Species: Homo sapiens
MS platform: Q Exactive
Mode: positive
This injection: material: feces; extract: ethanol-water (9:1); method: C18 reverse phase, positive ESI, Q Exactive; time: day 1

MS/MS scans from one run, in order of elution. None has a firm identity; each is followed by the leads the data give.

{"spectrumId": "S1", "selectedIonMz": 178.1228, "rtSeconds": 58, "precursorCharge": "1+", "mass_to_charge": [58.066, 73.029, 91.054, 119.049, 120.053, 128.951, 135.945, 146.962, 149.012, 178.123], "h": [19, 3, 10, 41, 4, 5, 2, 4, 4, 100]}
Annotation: Tentatively trimethyl(phenacyl)azanium, C[N+](C)(C)CC(=O)c1ccccc1 or a related isomer (C11H16NO, [M]+).
Assigned peaks: m/z 58.066 C3H8N+; m/z 91.054 C7H7+; m/z 119.049 C8H7O+; m/z 178.123 C11H16NO+ precursor
Candidates for C11H16NO [M]+, with the chance of each: 26% trimethyl(phenacyl)azanium, C[N+](C)(C)CC(=O)c1ccccc1; 74% other

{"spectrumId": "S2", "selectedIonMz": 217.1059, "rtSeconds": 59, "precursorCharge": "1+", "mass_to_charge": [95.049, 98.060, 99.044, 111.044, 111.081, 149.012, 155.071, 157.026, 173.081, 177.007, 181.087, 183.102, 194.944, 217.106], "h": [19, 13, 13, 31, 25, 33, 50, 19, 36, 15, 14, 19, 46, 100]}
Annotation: Tentative composition C10H17O5+. A better scan would help confirm this.
Assigned peaks: m/z 95.049 C6H7O+; m/z 99.044 C5H7O2+; m/z 111.044 C6H7O2+; m/z 111.081 C7H11O+; m/z 155.071 C8H11O3+; m/z 173.081 C8H13O4+; m/z 181.087 C10H13O3+; m/z 217.106 C10H17O5+ precursor

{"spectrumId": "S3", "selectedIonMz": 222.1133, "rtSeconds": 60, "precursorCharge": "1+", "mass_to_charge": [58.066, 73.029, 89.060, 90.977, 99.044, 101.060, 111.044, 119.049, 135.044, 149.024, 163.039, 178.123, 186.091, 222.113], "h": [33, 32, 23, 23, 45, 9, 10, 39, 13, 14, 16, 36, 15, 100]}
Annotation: C12H16NO3+; most likely C12H15NO3 as [M+H]+. No structure assigned.
Assigned peaks: m/z 58.066 C3H8N+; m/z 73.029 C3H5O2+; m/z 99.044 C5H7O2+; m/z 101.060 C5H9O2+; m/z 111.044 C6H7O2+; m/z 119.049 C8H7O+; m/z 135.044 C8H7O2+; m/z 149.024 C8H5O3+; m/z 163.039 C9H7O3+; m/z 178.123 C11H16NO+; m/z 186.091 C12H12NO+; m/z 222.113 C12H16NO3+ precursor

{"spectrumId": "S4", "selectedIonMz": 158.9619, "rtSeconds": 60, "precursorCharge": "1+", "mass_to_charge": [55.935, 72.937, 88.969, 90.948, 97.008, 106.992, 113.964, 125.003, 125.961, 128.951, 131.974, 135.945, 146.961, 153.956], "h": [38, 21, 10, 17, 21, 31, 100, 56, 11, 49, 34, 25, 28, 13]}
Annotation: Reads as inorganic or metal-containing ion.

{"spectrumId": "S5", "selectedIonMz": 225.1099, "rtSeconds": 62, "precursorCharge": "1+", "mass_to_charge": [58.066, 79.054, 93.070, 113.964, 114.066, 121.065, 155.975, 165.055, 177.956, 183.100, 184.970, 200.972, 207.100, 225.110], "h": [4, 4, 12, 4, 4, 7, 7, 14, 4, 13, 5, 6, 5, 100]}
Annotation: Tentative composition C10H18NaO4+. A better scan would help confirm this.

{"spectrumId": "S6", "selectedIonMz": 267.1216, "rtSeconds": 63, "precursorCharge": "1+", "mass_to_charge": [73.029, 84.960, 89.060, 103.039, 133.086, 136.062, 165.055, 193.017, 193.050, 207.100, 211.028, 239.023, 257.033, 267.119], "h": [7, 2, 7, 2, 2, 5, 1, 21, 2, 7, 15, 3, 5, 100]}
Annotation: Tentative composition C12H20NaO5+. A better scan would help confirm this.

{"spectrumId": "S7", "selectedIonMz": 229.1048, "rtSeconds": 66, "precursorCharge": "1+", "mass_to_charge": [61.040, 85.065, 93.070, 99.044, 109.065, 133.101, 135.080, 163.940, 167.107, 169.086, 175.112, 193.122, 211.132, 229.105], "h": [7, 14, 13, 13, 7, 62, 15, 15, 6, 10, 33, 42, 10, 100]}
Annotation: Tentative composition C9H18NaO5+. This spectrum alone may not be enough to confirm it.

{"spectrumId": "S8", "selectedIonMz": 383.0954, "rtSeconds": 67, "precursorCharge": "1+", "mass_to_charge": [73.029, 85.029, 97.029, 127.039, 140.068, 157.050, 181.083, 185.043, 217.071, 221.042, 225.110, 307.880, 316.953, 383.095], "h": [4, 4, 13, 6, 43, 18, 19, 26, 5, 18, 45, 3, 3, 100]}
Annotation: The ion is C15H20NaO10+.
Assigned peaks: m/z 73.029 C3H5O2+; m/z 85.029 C4H5O2+; m/z 97.029 C5H5O2+; m/z 127.039 C6H7O3+; m/z 157.050 C7H9O4+; m/z 181.083 C8H14NaO3+; m/z 185.043 C6H10NaO5+; m/z 217.071 C9H13O6+; m/z 221.042 C9H10NaO5+; m/z 383.095 C15H20NaO10+ precursor
